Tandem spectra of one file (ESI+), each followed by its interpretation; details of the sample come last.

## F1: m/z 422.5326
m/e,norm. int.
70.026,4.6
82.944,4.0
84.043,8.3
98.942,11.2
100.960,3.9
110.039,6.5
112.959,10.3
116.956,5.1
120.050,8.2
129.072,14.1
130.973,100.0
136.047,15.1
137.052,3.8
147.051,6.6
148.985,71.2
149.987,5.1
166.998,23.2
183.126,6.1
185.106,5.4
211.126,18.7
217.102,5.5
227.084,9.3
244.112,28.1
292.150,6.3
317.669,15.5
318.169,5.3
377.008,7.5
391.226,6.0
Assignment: Reads as inorganic or metal-containing ion. Confidence 0.80. Retention 134 s.

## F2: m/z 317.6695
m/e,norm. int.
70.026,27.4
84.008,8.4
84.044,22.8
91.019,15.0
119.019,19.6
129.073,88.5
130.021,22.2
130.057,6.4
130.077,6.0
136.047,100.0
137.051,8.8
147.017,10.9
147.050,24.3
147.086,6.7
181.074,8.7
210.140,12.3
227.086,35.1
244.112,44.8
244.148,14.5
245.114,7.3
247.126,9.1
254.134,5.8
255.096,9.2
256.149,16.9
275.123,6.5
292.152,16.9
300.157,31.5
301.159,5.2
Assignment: Fragments with one fitting formula: 84.044 C4H6NO+, 84.008 C3H2NO2+. Commonly read as 84.044 (glutamate or glutamine fragment), though other structures fit. Retention 135 s.

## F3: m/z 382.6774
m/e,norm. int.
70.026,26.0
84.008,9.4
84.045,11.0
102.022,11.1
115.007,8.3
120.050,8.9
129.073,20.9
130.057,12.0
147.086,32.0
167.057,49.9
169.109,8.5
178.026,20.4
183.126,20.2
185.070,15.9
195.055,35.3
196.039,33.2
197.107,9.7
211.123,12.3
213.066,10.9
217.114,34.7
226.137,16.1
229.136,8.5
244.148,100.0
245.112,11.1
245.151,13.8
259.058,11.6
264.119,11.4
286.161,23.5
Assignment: Fragments with one fitting formula: 169.109 C7H13N4O+, 84.045 C4H6NO+, 84.008 C3H2NO2+. Retention 141 s.

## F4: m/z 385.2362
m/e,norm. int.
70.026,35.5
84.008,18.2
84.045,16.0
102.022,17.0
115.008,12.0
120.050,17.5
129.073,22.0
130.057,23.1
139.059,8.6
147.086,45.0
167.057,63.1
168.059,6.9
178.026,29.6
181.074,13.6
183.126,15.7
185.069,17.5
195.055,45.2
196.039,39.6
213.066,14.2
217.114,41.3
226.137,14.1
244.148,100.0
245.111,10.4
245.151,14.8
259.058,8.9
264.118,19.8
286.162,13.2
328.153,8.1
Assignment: Fragments with one fitting formula: 167.057 C6H7N4O2+, 84.045 C4H6NO+, 84.008 C3H2NO2+. Commonly read as 84.045 (glutamate or glutamine fragment), though other structures fit. Retention 144 s.

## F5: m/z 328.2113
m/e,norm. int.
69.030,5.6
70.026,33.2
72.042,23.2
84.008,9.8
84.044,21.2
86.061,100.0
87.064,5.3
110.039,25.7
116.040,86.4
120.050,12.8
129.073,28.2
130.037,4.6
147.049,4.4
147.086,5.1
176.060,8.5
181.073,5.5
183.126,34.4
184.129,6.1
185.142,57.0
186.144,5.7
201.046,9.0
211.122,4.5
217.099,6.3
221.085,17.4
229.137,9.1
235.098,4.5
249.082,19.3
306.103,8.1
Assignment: Fragments with one fitting formula: 84.044 C4H6NO+, 84.008 C3H2NO2+. Commonly read as 84.044 (glutamate or glutamine fragment), though other structures fit. Retention 144 s.

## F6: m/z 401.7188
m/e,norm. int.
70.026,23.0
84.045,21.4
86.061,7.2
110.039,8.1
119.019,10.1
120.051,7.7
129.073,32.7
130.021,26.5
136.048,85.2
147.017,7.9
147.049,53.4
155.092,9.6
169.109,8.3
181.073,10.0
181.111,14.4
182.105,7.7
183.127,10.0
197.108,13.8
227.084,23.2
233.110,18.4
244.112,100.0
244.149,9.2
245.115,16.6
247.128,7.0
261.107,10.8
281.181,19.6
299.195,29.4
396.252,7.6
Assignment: Fragments with one fitting formula: 169.109 C7H13N4O+, 84.045 C4H6NO+. Commonly read as 84.045 (glutamate or glutamine fragment), though other structures fit. Retention 145 s.

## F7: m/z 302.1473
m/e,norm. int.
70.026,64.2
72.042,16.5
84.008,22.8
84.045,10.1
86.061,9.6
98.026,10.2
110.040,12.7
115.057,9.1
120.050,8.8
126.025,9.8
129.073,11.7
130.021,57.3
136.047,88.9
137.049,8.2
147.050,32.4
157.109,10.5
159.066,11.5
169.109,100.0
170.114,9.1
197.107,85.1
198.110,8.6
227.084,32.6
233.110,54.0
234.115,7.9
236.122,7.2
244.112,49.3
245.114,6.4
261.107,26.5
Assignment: Fragments with one fitting formula: 169.109 C7H13N4O+, 157.109 C6H13N4O+, 84.008 C3H2NO2+. Retention 148 s.

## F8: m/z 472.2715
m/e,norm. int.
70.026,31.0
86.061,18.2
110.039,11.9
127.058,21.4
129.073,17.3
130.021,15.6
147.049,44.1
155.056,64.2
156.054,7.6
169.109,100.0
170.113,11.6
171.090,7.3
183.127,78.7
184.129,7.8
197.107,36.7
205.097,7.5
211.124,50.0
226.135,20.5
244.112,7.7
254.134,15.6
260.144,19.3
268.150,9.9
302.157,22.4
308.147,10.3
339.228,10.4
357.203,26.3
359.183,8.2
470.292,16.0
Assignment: Fragments with one fitting formula: 86.061 C4H8NO+. Retention 150 s.

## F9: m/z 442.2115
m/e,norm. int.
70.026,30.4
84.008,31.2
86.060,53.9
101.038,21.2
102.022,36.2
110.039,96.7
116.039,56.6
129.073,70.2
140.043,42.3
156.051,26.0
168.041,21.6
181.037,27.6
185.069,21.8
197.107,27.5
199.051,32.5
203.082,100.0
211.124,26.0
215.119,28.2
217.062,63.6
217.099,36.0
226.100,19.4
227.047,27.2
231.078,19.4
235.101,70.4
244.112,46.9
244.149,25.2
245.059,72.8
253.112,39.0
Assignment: Fragments with one fitting formula: 101.038 C8H5+, 86.060 C4H8NO+, 84.008 C3H2NO2+. Retention 158 s.

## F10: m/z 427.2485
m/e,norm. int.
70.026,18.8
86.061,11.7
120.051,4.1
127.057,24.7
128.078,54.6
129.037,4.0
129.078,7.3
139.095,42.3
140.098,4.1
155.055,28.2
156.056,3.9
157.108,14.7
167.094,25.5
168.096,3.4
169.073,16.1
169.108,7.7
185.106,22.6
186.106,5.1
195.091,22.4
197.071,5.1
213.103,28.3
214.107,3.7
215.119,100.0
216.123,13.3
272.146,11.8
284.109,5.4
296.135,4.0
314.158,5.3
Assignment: Fragments with one fitting formula: 169.108 C7H13N4O+, 157.108 C6H13N4O+. Retention 166 s.

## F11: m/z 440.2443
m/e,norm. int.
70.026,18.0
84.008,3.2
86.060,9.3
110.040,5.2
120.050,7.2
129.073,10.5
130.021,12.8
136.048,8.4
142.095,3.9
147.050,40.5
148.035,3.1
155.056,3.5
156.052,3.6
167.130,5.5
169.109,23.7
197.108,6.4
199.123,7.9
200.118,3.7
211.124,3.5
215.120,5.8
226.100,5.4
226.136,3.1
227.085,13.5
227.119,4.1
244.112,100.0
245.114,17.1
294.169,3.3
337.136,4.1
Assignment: Fragments with one fitting formula: 169.109 C7H13N4O+, 86.060 C4H8NO+. Retention 168 s.

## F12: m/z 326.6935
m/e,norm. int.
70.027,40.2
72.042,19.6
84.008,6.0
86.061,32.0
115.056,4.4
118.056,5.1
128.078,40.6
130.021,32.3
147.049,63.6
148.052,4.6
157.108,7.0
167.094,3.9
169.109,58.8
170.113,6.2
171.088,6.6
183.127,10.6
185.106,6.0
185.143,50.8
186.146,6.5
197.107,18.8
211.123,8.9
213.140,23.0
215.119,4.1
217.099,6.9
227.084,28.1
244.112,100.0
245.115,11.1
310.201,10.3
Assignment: Fragments with one fitting formula: 86.061 C4H8NO+, 84.008 C3H2NO2+. Retention 170 s.

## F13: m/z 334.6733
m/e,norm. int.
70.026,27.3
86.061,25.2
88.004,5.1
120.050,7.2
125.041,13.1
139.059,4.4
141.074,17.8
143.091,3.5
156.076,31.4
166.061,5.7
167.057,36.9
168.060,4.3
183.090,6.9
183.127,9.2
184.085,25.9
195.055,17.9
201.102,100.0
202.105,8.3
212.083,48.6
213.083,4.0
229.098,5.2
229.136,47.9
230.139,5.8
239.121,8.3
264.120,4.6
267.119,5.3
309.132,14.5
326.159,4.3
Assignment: Fragments with one fitting formula: 86.061 C4H8NO+. Retention 178 s.

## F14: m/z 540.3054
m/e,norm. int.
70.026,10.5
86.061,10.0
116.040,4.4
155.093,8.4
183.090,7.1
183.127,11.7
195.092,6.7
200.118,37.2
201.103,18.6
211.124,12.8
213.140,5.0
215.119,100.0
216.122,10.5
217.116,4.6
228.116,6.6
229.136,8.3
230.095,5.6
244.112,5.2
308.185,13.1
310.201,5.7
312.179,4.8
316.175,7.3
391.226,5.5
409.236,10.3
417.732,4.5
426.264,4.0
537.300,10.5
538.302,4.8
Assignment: Fragments with one fitting formula: 155.093 C6H11N4O+, 86.061 C4H8NO+. Retention 189 s.

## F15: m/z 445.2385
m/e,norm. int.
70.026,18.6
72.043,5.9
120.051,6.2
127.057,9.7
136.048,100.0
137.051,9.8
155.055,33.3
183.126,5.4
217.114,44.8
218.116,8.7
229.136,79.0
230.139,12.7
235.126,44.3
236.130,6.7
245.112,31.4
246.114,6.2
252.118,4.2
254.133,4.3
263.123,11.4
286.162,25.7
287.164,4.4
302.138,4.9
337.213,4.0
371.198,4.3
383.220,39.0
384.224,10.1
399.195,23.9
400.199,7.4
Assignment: Probably not a sample metabolite as such: magnesium adduct ion, MgC17H38N2O8Na+. Confidence 0.53. Retention 205 s.

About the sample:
Organism listed for the study: Skin microbe isolates
Acquired on: impact HD
Sample: medium: TSB; extract: SPE HLB, 100% MeOH elution; material: culture extract of skin isolate; setting: human skin isolate
Project: Human Skin Microbiome Isolates
Tags: Microorganisms, Human skin, Skin isolates, Skin microbiome
Accession: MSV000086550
